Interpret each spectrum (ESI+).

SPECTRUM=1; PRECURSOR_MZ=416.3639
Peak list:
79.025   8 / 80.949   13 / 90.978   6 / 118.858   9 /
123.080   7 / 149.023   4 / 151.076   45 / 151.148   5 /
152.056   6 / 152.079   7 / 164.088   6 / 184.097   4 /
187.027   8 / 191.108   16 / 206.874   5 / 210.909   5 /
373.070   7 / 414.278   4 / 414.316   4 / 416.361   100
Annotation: Low-mass fragments fit 151.148 C11H19+, 151.076 C9H11O2+. It comes off at 565 s.

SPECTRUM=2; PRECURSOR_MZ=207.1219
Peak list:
83.062   13 / 84.046   4 / 124.084   17 / 125.070   7 /
132.860   3 / 148.087   36 (C8H10N3+ (loss of C2H5NO)) / 165.114   80 (C8H13N4+ (loss of C2H2O)) / 166.098   19 (C8H12N3O+ (loss of C2H3N)) /
207.125   100 (precursor)
Annotation: Ion C10H15N4O+, likely [M+H]+ of C10H14N4O; structure open. It comes off at 565 s.

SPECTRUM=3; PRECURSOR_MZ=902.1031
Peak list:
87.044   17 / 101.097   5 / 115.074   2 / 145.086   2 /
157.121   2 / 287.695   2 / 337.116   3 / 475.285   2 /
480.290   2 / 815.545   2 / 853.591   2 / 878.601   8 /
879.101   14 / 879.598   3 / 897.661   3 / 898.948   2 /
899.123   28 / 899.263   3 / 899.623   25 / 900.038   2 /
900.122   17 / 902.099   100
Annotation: Low-mass fragments fit 145.086 C7H13O3+, 101.097 C6H13O+, 87.044 C4H7O2+. It comes off at 572 s.

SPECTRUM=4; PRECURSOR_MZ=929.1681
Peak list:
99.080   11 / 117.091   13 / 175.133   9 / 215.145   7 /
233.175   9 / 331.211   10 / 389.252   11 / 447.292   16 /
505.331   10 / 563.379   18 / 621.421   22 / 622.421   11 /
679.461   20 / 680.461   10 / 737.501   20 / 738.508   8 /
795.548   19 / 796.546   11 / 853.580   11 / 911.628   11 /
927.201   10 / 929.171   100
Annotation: Low-mass fragments fit 117.091 C6H13O2+. It comes off at 573 s.

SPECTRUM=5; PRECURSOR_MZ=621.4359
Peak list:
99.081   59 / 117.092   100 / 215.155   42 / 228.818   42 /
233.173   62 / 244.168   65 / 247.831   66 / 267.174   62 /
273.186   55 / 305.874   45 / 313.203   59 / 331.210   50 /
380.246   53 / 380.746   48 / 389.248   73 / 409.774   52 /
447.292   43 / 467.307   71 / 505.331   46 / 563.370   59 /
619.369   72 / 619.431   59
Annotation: Low-mass fragments fit 117.092 C6H13O2+, 99.081 C6H11O+. It comes off at 575 s.

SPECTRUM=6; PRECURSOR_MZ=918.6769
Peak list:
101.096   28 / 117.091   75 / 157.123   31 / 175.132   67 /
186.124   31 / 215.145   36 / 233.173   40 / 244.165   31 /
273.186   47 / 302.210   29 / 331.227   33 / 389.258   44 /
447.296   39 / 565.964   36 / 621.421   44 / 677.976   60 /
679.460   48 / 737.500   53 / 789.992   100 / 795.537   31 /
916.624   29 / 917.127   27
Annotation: Low-mass fragments fit 117.091 C6H13O2+, 101.096 C6H13O+. It comes off at 576 s.

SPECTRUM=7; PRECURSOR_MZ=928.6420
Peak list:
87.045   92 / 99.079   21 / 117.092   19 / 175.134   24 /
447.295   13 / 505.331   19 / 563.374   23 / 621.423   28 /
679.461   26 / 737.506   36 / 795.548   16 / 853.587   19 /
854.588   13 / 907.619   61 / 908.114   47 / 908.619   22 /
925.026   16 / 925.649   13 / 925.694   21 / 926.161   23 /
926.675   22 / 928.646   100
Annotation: Low-mass fragments fit 117.092 C6H13O2+, 87.045 C4H7O2+. It comes off at 579 s.

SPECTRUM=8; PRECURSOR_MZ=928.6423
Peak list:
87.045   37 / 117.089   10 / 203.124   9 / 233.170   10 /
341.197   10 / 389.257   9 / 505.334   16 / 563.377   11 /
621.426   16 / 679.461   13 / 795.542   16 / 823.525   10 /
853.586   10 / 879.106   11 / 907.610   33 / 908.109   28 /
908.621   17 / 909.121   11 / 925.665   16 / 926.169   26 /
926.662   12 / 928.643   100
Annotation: Low-mass fragments fit 87.045 C4H7O2+. It comes off at 579 s.

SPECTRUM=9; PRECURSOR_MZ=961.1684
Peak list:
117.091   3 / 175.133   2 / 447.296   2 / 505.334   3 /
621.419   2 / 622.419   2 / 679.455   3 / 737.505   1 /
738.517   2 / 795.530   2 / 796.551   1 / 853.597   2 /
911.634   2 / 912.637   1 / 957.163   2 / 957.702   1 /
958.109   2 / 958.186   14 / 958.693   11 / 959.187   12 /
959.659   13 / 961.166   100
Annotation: Low-mass fragments fit 117.091 C6H13O2+. It comes off at 582 s.

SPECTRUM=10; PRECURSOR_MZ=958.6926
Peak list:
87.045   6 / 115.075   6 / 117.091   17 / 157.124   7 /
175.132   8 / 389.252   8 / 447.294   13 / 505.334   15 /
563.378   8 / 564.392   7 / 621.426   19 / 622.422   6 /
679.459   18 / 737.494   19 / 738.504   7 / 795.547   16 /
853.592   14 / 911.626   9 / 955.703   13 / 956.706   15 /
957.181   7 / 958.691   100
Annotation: Low-mass fragments fit 87.045 C4H7O2+. It comes off at 583 s.

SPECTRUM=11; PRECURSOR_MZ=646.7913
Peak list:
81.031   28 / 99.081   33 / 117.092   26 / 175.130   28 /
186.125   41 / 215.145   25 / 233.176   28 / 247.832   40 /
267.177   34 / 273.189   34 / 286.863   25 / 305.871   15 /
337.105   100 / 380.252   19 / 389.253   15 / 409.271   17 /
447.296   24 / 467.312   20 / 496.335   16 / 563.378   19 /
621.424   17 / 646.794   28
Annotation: Low-mass fragments fit 117.092 C6H13O2+. It comes off at 584 s.

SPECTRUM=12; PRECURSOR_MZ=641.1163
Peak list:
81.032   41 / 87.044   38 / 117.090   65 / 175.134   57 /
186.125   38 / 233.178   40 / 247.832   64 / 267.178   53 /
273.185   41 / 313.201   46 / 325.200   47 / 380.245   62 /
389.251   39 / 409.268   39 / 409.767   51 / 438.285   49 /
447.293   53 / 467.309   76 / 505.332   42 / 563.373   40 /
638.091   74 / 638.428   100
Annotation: Best ion formula, uncertain: C30H25O16+. A better scan would help confirm this. Much of the strong signal is not assigned to this ion. It comes off at 585 s.

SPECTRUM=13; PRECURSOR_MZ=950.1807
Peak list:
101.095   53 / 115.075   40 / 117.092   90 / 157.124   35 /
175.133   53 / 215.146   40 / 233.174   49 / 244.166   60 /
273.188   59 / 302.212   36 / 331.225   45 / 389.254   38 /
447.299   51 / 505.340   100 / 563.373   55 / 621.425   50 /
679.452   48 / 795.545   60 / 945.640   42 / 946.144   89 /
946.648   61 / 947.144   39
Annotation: Low-mass fragments fit 117.092 C6H13O2+. It comes off at 586 s.

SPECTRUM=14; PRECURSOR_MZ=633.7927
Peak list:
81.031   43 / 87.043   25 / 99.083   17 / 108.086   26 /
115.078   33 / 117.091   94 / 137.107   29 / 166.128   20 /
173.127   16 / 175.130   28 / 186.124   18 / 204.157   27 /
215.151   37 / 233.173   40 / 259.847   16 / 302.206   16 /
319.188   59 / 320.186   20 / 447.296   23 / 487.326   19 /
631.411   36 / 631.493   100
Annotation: Low-mass fragments fit 137.107 C8H13N2+, 117.091 C6H13O2+, 87.043 C4H7O2+. It comes off at 586 s.

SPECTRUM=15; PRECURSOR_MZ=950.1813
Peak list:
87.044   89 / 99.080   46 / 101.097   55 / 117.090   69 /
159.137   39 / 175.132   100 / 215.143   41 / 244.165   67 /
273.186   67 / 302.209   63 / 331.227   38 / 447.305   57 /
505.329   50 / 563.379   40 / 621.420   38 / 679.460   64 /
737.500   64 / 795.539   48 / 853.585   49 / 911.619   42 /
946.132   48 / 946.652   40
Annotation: Low-mass fragments fit 101.097 C6H13O+, 87.044 C4H7O2+. It comes off at 588 s.

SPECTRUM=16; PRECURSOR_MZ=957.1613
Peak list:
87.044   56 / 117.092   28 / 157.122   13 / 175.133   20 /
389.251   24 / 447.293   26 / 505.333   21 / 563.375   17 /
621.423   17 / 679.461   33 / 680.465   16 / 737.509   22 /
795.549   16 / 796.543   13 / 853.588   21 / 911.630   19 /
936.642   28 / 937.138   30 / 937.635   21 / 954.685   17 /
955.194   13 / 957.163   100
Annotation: Low-mass fragments fit 87.044 C4H7O2+. It comes off at 591 s.

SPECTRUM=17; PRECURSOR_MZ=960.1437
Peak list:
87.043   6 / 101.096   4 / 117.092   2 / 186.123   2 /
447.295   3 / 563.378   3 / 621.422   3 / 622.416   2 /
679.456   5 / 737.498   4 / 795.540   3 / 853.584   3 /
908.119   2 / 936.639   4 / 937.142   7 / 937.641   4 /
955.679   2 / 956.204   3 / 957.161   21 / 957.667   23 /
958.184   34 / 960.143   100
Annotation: Low-mass fragments fit 117.092 C6H13O2+, 87.043 C4H7O2+. It comes off at 592 s.

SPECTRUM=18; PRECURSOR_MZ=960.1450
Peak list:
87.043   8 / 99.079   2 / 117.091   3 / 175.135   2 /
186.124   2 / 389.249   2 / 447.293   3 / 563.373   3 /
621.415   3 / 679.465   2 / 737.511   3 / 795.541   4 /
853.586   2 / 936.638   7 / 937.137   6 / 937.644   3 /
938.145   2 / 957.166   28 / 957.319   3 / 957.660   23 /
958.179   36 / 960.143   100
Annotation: Low-mass fragments fit 117.091 C6H13O2+, 87.043 C4H7O2+. It comes off at 592 s.

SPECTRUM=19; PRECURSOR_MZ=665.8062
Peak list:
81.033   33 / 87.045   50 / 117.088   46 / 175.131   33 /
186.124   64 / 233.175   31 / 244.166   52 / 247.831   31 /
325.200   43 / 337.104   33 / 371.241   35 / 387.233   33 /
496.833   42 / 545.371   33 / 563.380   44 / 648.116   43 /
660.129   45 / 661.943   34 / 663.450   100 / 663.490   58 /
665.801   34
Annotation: Likely inorganic or metal-containing ion. A better scan would help confirm this. It comes off at 593 s.

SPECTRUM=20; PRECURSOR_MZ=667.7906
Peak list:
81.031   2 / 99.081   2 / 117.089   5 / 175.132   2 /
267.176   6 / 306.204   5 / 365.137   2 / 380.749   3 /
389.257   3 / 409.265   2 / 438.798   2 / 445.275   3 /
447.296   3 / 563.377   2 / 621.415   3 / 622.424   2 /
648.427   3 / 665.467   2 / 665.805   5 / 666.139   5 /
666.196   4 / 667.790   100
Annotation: Likely inorganic or metal-containing ion. A better scan would help confirm this. It comes off at 595 s.

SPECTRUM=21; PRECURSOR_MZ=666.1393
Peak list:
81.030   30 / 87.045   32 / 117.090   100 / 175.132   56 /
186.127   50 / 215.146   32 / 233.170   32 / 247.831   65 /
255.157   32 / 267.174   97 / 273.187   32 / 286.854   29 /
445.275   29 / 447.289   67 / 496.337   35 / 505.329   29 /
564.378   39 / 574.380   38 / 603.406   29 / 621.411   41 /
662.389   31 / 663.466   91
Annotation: Likely inorganic or metal-containing ion. A better scan would help confirm this. It comes off at 595 s.

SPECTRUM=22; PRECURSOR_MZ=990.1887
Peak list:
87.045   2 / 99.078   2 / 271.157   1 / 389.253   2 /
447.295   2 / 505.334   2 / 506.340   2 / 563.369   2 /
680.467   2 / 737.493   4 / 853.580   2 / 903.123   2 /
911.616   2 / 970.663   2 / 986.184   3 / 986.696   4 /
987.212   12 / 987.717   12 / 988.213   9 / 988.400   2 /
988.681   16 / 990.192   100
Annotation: No annotation. It comes off at 596 s.

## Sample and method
Species: Homo sapiens
Instrument: maXis
Material: feces
Title: Danone fermentation study
Keywords: fecal, fermentation, fermented foods
Accession: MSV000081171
